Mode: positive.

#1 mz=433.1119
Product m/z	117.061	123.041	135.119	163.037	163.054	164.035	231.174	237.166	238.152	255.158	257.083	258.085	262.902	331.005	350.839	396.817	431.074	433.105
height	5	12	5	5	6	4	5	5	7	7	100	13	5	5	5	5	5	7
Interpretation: Ion formula probably C21H21O10+. This scan alone may not settle the call. tR 151 s.

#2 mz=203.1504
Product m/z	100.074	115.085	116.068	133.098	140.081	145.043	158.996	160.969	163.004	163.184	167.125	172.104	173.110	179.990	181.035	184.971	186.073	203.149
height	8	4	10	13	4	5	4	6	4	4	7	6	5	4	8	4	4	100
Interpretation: Ion formula probably C8H19N4O2+. The call may need more than this one scan. tR 16 s.

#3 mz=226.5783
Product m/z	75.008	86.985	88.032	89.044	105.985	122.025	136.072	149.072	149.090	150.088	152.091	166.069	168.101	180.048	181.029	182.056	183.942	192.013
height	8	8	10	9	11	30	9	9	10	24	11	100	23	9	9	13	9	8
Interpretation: Not annotated. tR 143 s.

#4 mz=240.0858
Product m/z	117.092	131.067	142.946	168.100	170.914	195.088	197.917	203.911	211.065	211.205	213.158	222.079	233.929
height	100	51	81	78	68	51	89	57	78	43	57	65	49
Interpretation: Composition C9H15NNaO5+; not identified further. Another ion of the same compound would help confirm this. tR 32 s.

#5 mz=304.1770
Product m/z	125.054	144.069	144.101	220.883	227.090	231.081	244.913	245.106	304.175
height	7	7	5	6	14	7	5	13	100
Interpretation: Ion formula probably C14H26NO6+. This scan alone may not settle the call. tR 119 s.

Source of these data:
Species: Homo sapiens
Mass spectrometer: maXis
Clinical group: healthy
Material: urine
Project: DrugMetabolism
